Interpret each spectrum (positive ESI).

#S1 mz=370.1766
**tall, > 25 %** 70.0656 [C4H8N+], 86.0967 [C5H12N+], 120.0810, 166.0866 [C9H12NO2+], 177.1025 [C10H13N2O+]
**medium, 5–25 %** 72.0812 [C4H10N+], 84.0811 [C5H10N+], 89.0599, 110.0715 [C5H8N3+], 116.0709 [C5H10NO2+], 121.0846, 132.1020 [C6H14NO2+], 178.1061, 205.0975 [C11H13N2O2+]
**short, ≤ 5 %** 69.0704, 84.0447, 129.1026, 130.0652, 130.0866, 133.0861, 136.0757, 140.0708, 144.1021
-> Tentatively Gly-Phe-Phe, NCC(=O)NC(Cc1ccccc1)C(=O)NC(Cc1ccccc1)C(=O)O or a related isomer (C20H23N3O4, [M+H]+). Likely class: Carboxylic acids and derivatives. Confidence 0.65. Eluted at 2.7 min.
Structure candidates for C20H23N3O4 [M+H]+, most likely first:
- Gly-Phe-Phe, NCC(=O)NC(Cc1ccccc1)C(=O)NC(Cc1ccccc1)C(=O)O: 0.65
- Phe-Gly-Phe, NC(Cc1ccccc1)C(=O)NCC(=O)NC(Cc1ccccc1)C(=O)O: 0.05
- not listed: 0.30

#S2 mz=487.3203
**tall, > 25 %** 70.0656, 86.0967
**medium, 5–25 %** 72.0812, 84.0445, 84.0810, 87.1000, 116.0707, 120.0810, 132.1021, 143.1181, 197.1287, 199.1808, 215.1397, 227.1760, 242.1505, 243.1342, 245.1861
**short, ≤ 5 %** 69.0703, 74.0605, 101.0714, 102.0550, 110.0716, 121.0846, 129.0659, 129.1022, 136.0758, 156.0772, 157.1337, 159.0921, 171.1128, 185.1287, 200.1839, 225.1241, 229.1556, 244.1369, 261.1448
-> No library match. Ranked ion formulas (unconfirmed): C25H47N2O5S+ 0.31. By mass alone: 116.0707 C5H10NO2+, 86.0967 C5H12N+, 84.0810 C5H10N+, 84.0445 C4H6NO+, 72.0812 C4H10N+, 70.0656 C4H8N+. Eluted at 2.7 min.

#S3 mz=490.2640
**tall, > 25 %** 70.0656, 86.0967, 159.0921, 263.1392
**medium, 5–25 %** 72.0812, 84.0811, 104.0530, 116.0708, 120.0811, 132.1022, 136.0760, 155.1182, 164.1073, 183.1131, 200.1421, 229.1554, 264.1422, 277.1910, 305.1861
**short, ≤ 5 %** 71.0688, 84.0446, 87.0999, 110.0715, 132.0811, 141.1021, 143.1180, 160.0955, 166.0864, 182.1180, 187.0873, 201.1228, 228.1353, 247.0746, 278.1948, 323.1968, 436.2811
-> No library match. No confident formula. By mass alone: 116.0708 C5H10NO2+, 86.0967 C5H12N+, 84.0811 C5H10N+, 72.0812 C4H10N+, 70.0656 C4H8N+. Eluted at 2.7 min.

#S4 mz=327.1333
**tall, > 25 %** 84.0822, 264.1018 [C17H14NO2+ loss of CH5NO2], 281.1284 [C17H17N2O2+ loss of CH2O2], 327.1329 [C18H19N2O4+ precursor]
**medium, 5–25 %** 70.0666, 72.0823, 86.0978, 89.0610, 133.0860, 134.0967 [C9H12N+], 148.0395 [C8H6NO2+], 198.0550 [C12H8NO2+], 212.0711 [C13H10NO2+], 236.1074 [C16H14NO+ loss of C2H5NO3], 252.1022 [C16H14NO2+ loss of C2H5NO2], 263.1179 [C17H15N2O+ loss of CH2O2 + H2O], 265.1053, 282.1333
**short, ≤ 5 %** 56.0511, 69.0714, 73.0299, 82.0665, 85.0855, 95.0869, 116.0711, 120.0809, 130.0866, 136.0759, 182.0818 [C9H12NO3+], 213.0749, 214.0512, 237.1106, 238.0864, 253.1053, 273.1845, 291.1952
-> Likely formula C18H18N2O4 ([M+H]+, ion C18H19N2O4+). Confidence 0.82. Eluted at 2.7 min.
Structure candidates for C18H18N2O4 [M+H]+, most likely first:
- NC(CCCCN1C(=O)c2cccc3cccc(c23)C1=O)C(=O)O (in silico): 0.18
- not listed: 0.82

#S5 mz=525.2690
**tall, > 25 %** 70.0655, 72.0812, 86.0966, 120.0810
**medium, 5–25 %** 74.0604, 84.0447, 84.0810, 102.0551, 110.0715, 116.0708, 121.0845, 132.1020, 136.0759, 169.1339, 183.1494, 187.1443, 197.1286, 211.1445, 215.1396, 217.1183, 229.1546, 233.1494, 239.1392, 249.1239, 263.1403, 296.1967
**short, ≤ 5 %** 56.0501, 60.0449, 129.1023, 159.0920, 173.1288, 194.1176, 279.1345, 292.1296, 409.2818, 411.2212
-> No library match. No confident formula. By mass alone: 116.0708 C5H10NO2+, 102.0551 C4H8NO2+, 86.0966 C5H12N+, 84.0810 C5H10N+, 84.0447 C4H6NO+, 74.0604 C3H8NO+, 72.0812 C4H10N+, 70.0655 C4H8N+. Eluted at 2.7 min.

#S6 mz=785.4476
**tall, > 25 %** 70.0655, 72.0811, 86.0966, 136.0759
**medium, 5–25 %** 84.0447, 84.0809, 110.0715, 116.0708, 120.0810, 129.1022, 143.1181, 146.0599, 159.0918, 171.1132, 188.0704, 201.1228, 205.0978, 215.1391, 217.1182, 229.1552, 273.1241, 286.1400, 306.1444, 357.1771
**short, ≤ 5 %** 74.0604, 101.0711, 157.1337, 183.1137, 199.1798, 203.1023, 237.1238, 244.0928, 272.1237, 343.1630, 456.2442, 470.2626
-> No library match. No confident formula. By mass alone: 159.0918 C10H11N2+, 116.0708 C5H10NO2+, 86.0966 C5H12N+, 84.0809 C5H10N+, 84.0447 C4H6NO+, 72.0811 C4H10N+, 70.0655 C4H8N+. Eluted at 2.7 min.

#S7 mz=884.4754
**tall, > 25 %** 70.0655 [C4H8N+], 86.0967 [C5H12N+], 199.1077 [C9H15N2O3+], 227.1032, 356.1460
**medium, 5–25 %** 72.0812 [C4H10N+], 84.0445 [C4H6NO+], 84.0812 [C5H10N+], 120.0810, 132.1018 [C6H14NO2+], 136.0758 [C8H10NO+], 158.0927 [C6H12N3O2+], 183.1134 [C9H15N2O2+], 186.0875 [C7H12N3O3+], 201.1233 [C9H17N2O3+], 229.1185, 240.1343 [C11H18N3O3+], 282.1448, 299.1710, 357.1502, 455.2129, 586.3054
**short, ≤ 5 %** 87.0554, 102.0555 [C4H8NO2+], 113.0711, 116.0709 [C5H10NO2+], 129.1019, 141.0660, 155.0818, 183.1496, 227.0824, 228.1066, 259.0908, 281.1625, 300.1747, 427.2162
-> Likely formula C39H65N9O14 ([M+H]+, ion C39H66N9O14+). Likely class: Carboxylic acids and derivatives. Confidence 0.78. Eluted at 2.7 min.

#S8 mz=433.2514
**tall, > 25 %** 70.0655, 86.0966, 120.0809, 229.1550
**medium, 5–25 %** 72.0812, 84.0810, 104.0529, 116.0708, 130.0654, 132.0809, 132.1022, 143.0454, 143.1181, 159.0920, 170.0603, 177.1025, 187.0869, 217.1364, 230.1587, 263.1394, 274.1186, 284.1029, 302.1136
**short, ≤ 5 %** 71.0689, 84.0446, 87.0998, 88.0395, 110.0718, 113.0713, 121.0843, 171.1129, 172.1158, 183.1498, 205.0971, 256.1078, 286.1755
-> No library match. Ranked ion formulas (unconfirmed): C24H37N2O3S+ 0.17. By mass alone: 132.0809 C9H10N+, 130.0654 C9H8N+, 116.0708 C5H10NO2+, 86.0966 C5H12N+, 84.0810 C5H10N+, 72.0812 C4H10N+, 70.0655 C4H8N+. Eluted at 2.7 min.

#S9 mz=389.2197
**tall, > 25 %** 70.0656 [C4H8N+], 72.0812 [C4H10N+], 86.0967 [C5H12N+], 159.0919 [C10H11N2+]
**medium, 5–25 %** 84.0447 [C4H6NO+], 84.0811 [C5H10N+], 87.0998, 89.0599, 98.0604 [C5H8NO+], 99.0554 [C4H7N2O+], 104.0530, 110.0715 [C5H8N3+], 116.0708 [C5H10NO2+], 120.0810, 130.0654 [C9H8N+], 132.0811 [C9H10N+], 132.1021 [C6H14NO2+], 146.0636, 146.1178 [C7H16NO2+], 158.0968 [C11H12N+], 170.0604 [C11H8NO+], 178.0863 [C10H12NO2+], 185.1076 [C12H13N2+], 187.0868 [C11H11N2O+], 197.1288 [C10H17N2O2+], 206.0813 [C11H12NO3+], 213.1029 [C13H13N2O+], 215.1392 [C10H19N2O3+], 217.1551 [C10H21N2O3+], 230.1293 [C13H16N3O+], 241.0975 [C14H13N2O2+], 258.1236 [C14H16N3O2+]
**short, ≤ 5 %** 129.0656 [C5H9N2O2+], 147.1222, 174.0592, 273.1271
-> Tentatively CCC(C)C(NC(=O)C(C)NC(=O)C(N)Cc1c[nH]c2ccccc12)C(=O)O or a related isomer (C20H28N4O4, [M+H]+). Confidence 0.52. Eluted at 2.7 min.
Structure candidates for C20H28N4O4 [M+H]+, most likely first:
- CCC(C)C(NC(=O)C(C)NC(=O)C(N)Cc1c[nH]c2ccccc12)C(=O)O: 0.40
- CC(C)CC(NC(=O)C(C)NC(=O)C(N)Cc1c[nH]c2ccccc12)C(=O)O: 0.06
- not listed: 0.54

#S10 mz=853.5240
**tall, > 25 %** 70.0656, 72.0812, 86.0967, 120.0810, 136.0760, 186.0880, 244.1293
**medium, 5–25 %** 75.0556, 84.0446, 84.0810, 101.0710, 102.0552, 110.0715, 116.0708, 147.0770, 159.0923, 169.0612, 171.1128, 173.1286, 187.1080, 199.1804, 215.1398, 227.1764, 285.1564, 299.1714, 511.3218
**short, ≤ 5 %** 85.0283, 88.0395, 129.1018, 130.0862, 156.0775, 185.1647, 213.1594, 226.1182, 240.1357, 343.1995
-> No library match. No confident formula. By mass alone: 116.0708 C5H10NO2+, 102.0552 C4H8NO2+, 101.0710 C4H9N2O+, 86.0967 C5H12N+, 84.0810 C5H10N+, 84.0446 C4H6NO+, 75.0556 C2H7N2O+, 72.0812 C4H10N+, 70.0656 C4H8N+. Eluted at 2.7 min.

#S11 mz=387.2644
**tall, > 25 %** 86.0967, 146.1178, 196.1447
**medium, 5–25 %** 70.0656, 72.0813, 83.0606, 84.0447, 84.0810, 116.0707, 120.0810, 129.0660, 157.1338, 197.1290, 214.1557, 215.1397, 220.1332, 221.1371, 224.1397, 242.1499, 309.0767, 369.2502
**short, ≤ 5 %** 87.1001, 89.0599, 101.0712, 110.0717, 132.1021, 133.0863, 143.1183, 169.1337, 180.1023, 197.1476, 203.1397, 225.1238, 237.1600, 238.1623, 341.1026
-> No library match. Ranked ion formulas (unconfirmed): C23H35N2O3+ 0.89. The first would be C23H34N2O3 as [M+H]+. Under C23H35N2O3+: main product ions: 237.1600 C13H21N2O2+, 220.1332 C13H18NO2+, 215.1397 C10H19N2O3+, 203.1397 C9H19N2O3+, 197.1290 C10H17N2O2+, 180.1023 C10H14NO2+, 157.1338 C8H17N2O+, 146.1178 C7H16NO2+, 143.1183 C7H15N2O+, 129.0660 C5H9N2O2+, 116.0707 C5H10NO2+, 101.0712 C4H9N2O+, 86.0967 C5H12N+, 84.0810 C5H10N+, 84.0447 C4H6NO+, 83.0606 C4H7N2+, 72.0813 C4H10N+, 70.0656 C4H8N+. Eluted at 2.7 min.

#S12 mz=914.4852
**tall, > 25 %** 70.0656 [C4H8N+], 86.0967 [C5H12N+], 217.1188
**medium, 5–25 %** 72.0812 [C4H10N+], 88.0395 [C3H6NO2+], 143.1181 [C7H15N2O+], 169.0611 [C7H9N2O3+], 171.1133 [C8H15N2O2+], 183.1128 [C9H15N2O2+], 185.1288 [C9H17N2O2+], 199.1808 [C11H23N2O+], 201.0876, 201.1237 [C9H17N2O3+], 211.1804 [C12H23N2O+], 227.1754 [C12H23N2O2+], 229.1188, 284.0876, 286.1397, 298.2128 [C15H28N3O3+], 302.0981, 369.1779, 387.1876, 397.1713, 415.1839
**short, ≤ 5 %** 84.0444 [C4H6NO+], 87.0999, 102.0551 [C4H8NO2+], 141.0657, 157.1336 [C8H17N2O+], 173.0922, 218.1228, 316.1877, 356.1473, 370.1610, 373.1391, 585.2891
-> Ion formula probably C40H68N9O15+. Confidence 0.78. Eluted at 2.7 min.

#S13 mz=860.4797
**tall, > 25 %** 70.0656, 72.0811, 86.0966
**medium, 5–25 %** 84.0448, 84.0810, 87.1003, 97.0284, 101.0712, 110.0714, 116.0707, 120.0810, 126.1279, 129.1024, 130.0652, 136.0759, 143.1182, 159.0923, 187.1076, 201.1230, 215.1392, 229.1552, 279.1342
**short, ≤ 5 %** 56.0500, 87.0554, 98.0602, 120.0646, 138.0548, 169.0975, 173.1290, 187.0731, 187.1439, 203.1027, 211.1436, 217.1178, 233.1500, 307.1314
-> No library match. No confident formula. By mass alone: 130.0652 C9H8N+, 126.1279 C8H16N+, 116.0707 C5H10NO2+, 101.0712 C4H9N2O+, 86.0966 C5H12N+, 84.0810 C5H10N+, 84.0448 C4H6NO+, 72.0811 C4H10N+, 70.0656 C4H8N+. Eluted at 2.7 min.

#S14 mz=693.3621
**tall, > 25 %** 70.0656 [C4H8N+], 72.0812 [C4H10N+], 86.0967 [C5H12N+], 120.0810
**medium, 5–25 %** 56.0501 [C3H6N+], 74.0605 [C3H8NO+], 84.0445 [C4H6NO+], 84.0811 [C5H10N+], 87.0555 [C3H7N2O+], 102.0549 [C4H8NO2+], 104.0530, 110.0714 [C5H8N3+], 116.0706 [C5H10NO2+], 129.1025, 136.0759 [C8H10NO+], 141.1028 [C7H13N2O+], 143.1180 [C7H15N2O+], 159.0917 [C10H11N2+], 169.0977 [C8H13N2O2+], 197.1292 [C10H17N2O2+], 201.1230 [C9H17N2O3+], 215.1393 [C10H19N2O3+], 217.1351 [C13H17N2O+], 229.1550 [C11H21N2O3+], 245.1293 [C14H17N2O2+], 268.1665 [C13H22N3O3+], 279.1346, 316.1672, 387.2397, 415.2349
**short, ≤ 5 %** 71.0689, 101.0711, 130.0500, 130.0654, 183.1132, 221.1292
-> Likely formula C36H48N6O8 ([M+H]+, ion C36H49N6O8+). This scan alone may not settle the call. Confidence 0.86. Eluted at 2.7 min.
Structure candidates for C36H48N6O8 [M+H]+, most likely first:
- CC(NC(=O)C1CCCN1C(=O)C(N)Cc1ccccc1)C(=O)NC(C(=O)N1CCCC1C(=O)NC(Cc1ccc(O)cc1)C(=O)O)C(C)C (in silico): 0.16
- not listed: 0.84

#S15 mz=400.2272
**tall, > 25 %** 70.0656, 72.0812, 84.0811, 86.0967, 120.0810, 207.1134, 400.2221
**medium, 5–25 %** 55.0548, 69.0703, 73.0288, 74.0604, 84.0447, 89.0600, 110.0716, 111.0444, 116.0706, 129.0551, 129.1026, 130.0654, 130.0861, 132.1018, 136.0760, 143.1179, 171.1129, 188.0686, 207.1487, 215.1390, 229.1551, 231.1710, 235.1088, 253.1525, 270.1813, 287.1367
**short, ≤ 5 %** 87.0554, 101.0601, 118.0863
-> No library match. No confident formula. By mass alone: 130.0654 C9H8N+, 129.0551 C6H9O3+, 116.0706 C5H10NO2+, 89.0600 C4H9O2+, 86.0967 C5H12N+, 84.0811 C5H10N+, 84.0447 C4H6NO+, 74.0604 C3H8NO+, 73.0288 C3H5O2+, 72.0812 C4H10N+, 70.0656 C4H8N+, 69.0703 C5H9+, 55.0548 C4H7+. Eluted at 2.7 min.

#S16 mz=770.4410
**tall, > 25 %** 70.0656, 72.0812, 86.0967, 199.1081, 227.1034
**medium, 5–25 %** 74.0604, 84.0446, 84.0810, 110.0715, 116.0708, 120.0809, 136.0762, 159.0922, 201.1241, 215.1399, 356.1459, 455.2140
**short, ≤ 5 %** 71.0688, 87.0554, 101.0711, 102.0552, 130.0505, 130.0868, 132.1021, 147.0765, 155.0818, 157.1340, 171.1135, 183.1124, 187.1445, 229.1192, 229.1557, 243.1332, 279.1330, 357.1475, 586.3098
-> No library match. No confident formula. By mass alone: 136.0762 C8H10NO+, 116.0708 C5H10NO2+, 86.0967 C5H12N+, 84.0810 C5H10N+, 84.0446 C4H6NO+, 74.0604 C3H8NO+, 72.0812 C4H10N+, 70.0656 C4H8N+. Eluted at 2.7 min.

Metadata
Source: Mus musculus
Instrument: QExactive
Material: feces
Time: 1 week
Strain: DBA/2J
Project: Mouse Paroxetine administration
